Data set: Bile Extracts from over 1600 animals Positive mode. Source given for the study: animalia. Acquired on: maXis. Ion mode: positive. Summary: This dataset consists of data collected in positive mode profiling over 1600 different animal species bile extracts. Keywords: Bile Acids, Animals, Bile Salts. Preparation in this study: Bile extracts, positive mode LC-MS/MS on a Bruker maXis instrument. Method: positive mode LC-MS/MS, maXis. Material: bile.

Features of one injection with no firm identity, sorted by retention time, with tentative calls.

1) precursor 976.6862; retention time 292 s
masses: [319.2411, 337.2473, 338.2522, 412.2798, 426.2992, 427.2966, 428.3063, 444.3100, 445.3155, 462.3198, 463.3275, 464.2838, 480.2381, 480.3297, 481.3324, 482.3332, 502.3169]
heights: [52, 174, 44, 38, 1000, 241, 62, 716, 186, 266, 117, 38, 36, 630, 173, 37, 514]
assignment: ["C24H31+", "C19H33N2O3+", null, null, "C27H40NO3+", null, null, "C27H42NO4+", null, "C27H44NO5+", null, null, null, null, null, null, null]
Interpretation: Tentative composition C54H94N3O12+. This ion alone may not settle the call. Confidence 0.76.

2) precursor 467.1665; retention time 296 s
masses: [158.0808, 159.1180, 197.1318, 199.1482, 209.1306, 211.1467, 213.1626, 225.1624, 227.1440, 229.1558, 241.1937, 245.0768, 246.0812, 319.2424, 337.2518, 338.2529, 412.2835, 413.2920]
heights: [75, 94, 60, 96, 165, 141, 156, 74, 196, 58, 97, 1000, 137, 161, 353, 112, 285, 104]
assignment: [null, null, "C15H17+", "C15H19+", null, "C16H19+", "C16H21+", "C17H21+", null, "C14H22NaO+", "C18H25+", "C12H14NaO4+", null, null, null, null, null, null]
Interpretation: Tentative composition C24H28NaO8+. Confidence 0.84.

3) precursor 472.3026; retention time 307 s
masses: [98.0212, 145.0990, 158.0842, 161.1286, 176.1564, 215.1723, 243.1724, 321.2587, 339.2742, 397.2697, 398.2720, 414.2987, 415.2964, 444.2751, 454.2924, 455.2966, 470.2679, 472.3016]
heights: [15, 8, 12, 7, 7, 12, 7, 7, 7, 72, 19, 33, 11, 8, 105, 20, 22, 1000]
assignment: ["C2H5NNaO2+", null, null, null, null, null, null, "C24H33+", null, "C24H38NaO3+ (loss of C2H5NO2)", null, null, null, null, "C26H41NNaO4+ (loss of H2O)", null, null, "precursor"]
Interpretation: [M+Na]+ of C26H43NO5; best candidate, uncertain: glycodeoxycholic acid, CC(CCC(=O)NCC(=O)O)C1CCC2C3CCC4CC(O)CCC4(C)C3CC(O)C12C. Likely class: Steroids and steroid derivatives. Confidence 0.58.
Possible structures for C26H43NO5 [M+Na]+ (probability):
- glycodeoxycholic acid, CC(CCC(=O)NCC(=O)O)C1CCC2C3CCC4CC(O)CCC4(C)C3CC(O)C12C, p=58%
- CC(CCC(=O)NCC(=O)O)C1CCC2C3C(O)CC4CCCCC4(C)C3CC(O)C12C (in silico), p=3%
- something else, p=39%

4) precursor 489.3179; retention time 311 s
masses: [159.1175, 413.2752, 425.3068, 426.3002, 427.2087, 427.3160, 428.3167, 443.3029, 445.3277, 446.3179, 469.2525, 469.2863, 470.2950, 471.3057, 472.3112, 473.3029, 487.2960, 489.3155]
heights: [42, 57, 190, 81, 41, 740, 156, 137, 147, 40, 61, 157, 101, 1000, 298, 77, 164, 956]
assignment: [null, null, null, null, null, "C26H44NaO3+ (loss of CH2O3)", null, null, "C26H46NaO4+ (loss of CO2)", null, null, null, null, "C27H44NaO5+ (loss of H2O)", null, null, null, "precursor"]
Interpretation: C27H46NaO6+; most likely C27H46O6 as [M+Na]+. No structure assigned. Likely class: Steroids and steroid derivatives. Confidence 0.94.
Possible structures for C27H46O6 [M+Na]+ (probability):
- CC(CCC(O)C(C)C(=O)O)C1CCC2C3C(O)CC4CC(O)CCC4(C)C3CC(O)C12C, p=7%
- CC(CCCC(C)(O)C(=O)O)C1CCC2C3C(O)CC4CC(O)CCC4(C)C3CC(O)C12C, p=5%
- something else, p=88%

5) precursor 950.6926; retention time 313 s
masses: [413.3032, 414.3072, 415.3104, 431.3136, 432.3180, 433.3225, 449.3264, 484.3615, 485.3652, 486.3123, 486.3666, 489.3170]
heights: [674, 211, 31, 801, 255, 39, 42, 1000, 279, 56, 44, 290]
assignment: ["C27H41O3+", null, null, "C27H43O4+", null, null, "C27H45O5+", "C27H50NO6+", null, "C36H40N+", null, null]
Interpretation: Tentatively CC(CCCC(CO)C(=O)O)C1CCC2C3C(O)CC4CC(O)CCC4(C)C3CC(O)C12C or a related isomer (C27H46O6, [2M+NH4]+). Likely class: Steroids and steroid derivatives. This ion alone may not settle the call. Confidence 0.68.

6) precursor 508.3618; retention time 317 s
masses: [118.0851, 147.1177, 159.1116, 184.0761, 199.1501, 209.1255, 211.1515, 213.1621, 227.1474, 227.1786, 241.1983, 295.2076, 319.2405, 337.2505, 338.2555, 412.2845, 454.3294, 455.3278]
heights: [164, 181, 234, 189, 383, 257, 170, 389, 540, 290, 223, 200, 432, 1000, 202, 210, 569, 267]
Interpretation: Tentative composition C29H50NO6+. This scan alone may not settle the call.

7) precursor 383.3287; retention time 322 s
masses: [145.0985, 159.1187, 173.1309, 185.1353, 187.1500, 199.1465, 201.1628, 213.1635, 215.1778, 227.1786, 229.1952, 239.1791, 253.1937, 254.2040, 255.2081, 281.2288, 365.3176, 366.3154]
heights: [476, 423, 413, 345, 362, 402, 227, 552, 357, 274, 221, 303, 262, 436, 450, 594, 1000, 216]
assignment: [null, null, "C13H17+", null, null, "C15H19+", "C15H21+", "C16H21+", "C16H23+", "C17H23+", "C17H25+", "C18H23+", "C19H25+", null, "C19H27+", null, "C27H41+ (loss of H2O)", null]
Interpretation: C27H43O+; most likely C27H46O3 as [M+H-2H2O]+. No structure assigned. Likely class: Steroids and steroid derivatives. Confidence 0.78.
Possible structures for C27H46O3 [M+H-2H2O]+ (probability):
- CC(C)=CCCC(C)C1CCC2C3C(O)CC4CC(O)CCC4(C)C3CC(O)C12C, p=11%
- something else, p=89%

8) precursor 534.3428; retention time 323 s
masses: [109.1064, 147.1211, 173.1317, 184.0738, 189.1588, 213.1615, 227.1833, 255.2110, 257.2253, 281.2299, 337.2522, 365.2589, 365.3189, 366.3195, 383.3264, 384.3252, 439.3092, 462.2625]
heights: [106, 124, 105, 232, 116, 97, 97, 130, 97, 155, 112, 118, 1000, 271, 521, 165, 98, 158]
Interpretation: Tentative composition C27H52NO7S+.

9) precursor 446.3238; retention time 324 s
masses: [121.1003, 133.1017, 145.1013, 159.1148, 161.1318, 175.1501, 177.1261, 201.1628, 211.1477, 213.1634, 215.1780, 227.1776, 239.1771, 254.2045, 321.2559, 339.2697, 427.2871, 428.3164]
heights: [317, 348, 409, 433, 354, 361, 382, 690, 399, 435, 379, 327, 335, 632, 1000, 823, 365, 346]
assignment: ["C9H13+", "C10H13+", "C11H13+", null, "C12H17+", null, "C12H17O+", "C15H21+", "C16H19+", "C16H21+", "C16H23+", "C17H23+", "C18H23+", null, "C24H33+", null, null, "C27H42NO3+ (loss of H2O)"]
Interpretation: Likely Alanine conjugated chenodeoxycholic acid, CC(NC(=O)CCC(C)C1CCC2C3C(O)CC4CC(O)CCC4(C)C3CCC12C)C(=O)O or a close isomer (C27H45NO5, [M+H-H2O]+). Likely class: Steroids and steroid derivatives. Confidence 0.80.

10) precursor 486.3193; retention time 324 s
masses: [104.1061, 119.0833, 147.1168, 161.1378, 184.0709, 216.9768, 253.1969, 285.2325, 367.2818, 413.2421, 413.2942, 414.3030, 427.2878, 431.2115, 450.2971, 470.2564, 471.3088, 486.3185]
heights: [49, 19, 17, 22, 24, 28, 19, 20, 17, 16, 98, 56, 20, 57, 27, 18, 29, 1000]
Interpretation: Tentative composition C29H44NO5+.

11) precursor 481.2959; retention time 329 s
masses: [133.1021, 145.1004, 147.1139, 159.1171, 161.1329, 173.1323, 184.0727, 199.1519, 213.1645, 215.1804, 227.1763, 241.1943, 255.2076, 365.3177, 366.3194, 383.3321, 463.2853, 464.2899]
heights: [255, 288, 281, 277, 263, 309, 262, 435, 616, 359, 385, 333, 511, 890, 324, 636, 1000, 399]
assignment: [null, "C11H13+", null, "C12H15+", "C12H17+", "C13H17+", "C9H12O4+•", "C12H23S+", "C16H21+", "C13H27S+", null, "C18H25+", null, null, null, "C27H43O+ (loss of H2O4S)", "C27H43O4S+ (loss of H2O)", null]
Interpretation: C27H45O5S+; most likely C27H48O7S as [M+H-2H2O]+. No structure assigned. Likely class: Steroids and steroid derivatives. This scan alone may not settle the call. Confidence 0.77.

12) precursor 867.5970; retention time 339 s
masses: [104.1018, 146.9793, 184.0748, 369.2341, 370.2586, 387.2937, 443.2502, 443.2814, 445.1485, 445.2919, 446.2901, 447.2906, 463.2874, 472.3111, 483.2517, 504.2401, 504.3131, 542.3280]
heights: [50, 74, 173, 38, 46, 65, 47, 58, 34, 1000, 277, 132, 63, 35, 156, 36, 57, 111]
assignment: [null, null, null, null, null, null, null, "C20H43O10+", null, null, null, null, null, null, "C23H40NaO9+", null, null, null]
Interpretation: Tentative composition C50H84NaO10+. Confidence 0.56.

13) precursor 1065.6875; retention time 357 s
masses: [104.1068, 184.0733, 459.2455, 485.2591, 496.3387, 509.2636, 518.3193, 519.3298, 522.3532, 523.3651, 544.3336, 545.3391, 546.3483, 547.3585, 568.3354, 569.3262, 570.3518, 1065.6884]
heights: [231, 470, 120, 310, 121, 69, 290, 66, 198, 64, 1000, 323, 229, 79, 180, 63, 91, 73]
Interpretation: Composition C52H104N2NaO14P2+; not identified further. Some main peaks are unassigned, so the spectrum may be mixed.

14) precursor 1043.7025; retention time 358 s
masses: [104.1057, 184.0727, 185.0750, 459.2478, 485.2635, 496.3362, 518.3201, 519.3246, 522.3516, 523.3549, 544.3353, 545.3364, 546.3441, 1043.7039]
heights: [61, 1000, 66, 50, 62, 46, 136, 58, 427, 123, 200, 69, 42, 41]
assignment: ["C5H14NO+", "C5H15NO4P+", null, null, null, null, null, null, null, null, null, null, null, "precursor"]
Interpretation: Likely the lipid LPC 18:1 (C26H52NO7P, [2M+H]+). This ion alone may not settle the call. Confidence 0.85.

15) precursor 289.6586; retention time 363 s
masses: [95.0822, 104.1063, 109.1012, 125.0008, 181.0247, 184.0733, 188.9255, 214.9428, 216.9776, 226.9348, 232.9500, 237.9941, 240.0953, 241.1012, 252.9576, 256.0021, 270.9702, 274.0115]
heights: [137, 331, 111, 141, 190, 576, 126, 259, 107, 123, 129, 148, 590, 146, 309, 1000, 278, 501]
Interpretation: Not annotated.

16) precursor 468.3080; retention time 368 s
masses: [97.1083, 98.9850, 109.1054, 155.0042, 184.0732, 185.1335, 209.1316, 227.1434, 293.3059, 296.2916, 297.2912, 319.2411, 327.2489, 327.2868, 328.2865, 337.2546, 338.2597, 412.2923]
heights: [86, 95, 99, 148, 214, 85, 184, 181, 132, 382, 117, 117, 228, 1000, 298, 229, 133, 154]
assignment: [null, "H4O4P+", null, null, "C5H15NO4P+", null, "C16H17+", "C16H19O+", null, "C19H38NO+", null, null, null, "C20H39O3+", null, null, null, null]
Interpretation: Tentative composition C22H47NO7P+. Likely class: Glycerophospholipids. Confidence 0.72.

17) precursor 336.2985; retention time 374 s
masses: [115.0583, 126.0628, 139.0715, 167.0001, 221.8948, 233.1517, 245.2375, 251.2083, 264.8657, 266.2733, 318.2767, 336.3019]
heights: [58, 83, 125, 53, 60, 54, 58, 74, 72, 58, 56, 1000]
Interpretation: Tentative composition C20H38N3O+. This scan alone may not settle the call.

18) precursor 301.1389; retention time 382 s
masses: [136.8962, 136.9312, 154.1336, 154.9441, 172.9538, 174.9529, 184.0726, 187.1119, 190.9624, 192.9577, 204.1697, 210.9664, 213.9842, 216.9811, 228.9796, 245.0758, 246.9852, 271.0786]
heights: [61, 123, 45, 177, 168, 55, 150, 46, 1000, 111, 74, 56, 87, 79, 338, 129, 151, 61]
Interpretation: Tentative composition C16H22NaO4+. This ion alone may not settle the call. Some main peaks are unassigned, so the spectrum may be mixed.

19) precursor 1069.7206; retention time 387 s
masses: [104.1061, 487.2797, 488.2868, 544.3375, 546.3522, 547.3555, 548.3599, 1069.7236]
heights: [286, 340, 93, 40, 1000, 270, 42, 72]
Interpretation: Composition C52H108N2NaO14P2+; not identified further. Some main peaks are unassigned, so the spectrum may be mixed.

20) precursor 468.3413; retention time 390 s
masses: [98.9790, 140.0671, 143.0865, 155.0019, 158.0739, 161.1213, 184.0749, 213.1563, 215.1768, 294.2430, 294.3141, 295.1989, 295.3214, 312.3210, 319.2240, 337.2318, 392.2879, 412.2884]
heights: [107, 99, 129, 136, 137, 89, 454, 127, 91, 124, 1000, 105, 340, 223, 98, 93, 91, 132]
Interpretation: Composition C23H51NO6P+; not identified further. This scan alone may not settle the call.

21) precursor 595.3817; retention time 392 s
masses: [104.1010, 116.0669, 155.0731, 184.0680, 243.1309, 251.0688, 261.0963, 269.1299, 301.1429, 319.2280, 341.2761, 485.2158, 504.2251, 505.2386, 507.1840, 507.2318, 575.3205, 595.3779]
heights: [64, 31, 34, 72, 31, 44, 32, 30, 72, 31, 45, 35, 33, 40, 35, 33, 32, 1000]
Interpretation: Tentative composition C31H56NaO9+. This ion alone may not settle the call.

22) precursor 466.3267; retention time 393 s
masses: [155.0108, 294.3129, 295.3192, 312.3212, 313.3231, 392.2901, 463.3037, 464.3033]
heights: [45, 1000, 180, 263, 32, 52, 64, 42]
assignment: ["C3H8O5P+", "C20H40N+", null, null, null, "C20H43NO4P+ (loss of C3H6O2)", null, null]
Interpretation: Composition C23H49NO6P+; not identified further. This scan alone may not settle the call. Confidence 0.95.

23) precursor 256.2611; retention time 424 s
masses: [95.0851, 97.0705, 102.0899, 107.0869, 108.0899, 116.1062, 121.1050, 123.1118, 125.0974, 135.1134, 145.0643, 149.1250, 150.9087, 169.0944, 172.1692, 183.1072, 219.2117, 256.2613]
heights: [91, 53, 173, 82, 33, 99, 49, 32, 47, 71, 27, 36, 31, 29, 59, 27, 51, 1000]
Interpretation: Tentative composition C16H34NO+. This scan alone may not settle the call.

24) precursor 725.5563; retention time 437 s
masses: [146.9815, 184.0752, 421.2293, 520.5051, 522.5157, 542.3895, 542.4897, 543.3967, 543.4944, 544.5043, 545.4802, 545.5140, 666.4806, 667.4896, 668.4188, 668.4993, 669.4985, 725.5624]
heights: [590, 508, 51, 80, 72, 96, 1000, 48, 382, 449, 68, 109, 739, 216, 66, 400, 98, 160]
assignment: [null, "C12H10NO+", null, "C34H66NO2+", null, null, "C36H64NO2+", null, null, "C36H66NO2+", null, null, "C38H69NO6P+ (loss of C3H9N)", "C38H70NO6P+•", null, "C38H71NO6P+ (loss of C3H7N)", "C37H70N2O6P+ (loss of C4H8)", "precursor"]
Interpretation: Tentative composition C41H78N2O6P+. This scan alone may not settle the call. Confidence 0.69.

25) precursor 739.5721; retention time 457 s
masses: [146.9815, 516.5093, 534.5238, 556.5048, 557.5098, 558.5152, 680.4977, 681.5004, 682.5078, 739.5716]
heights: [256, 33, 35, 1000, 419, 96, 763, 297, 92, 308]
assignment: ["C2H5NaO4P+", null, null, null, null, null, "C37H72NNaO6P+ (loss of C3H9N)", null, "C37H74NNaO6P+ (loss of C3H7N)", "precursor"]
Interpretation: C40H81N2NaO6P+; most likely C40H81N2O6P as [M+Na]+. No structure assigned. Confidence 0.93.
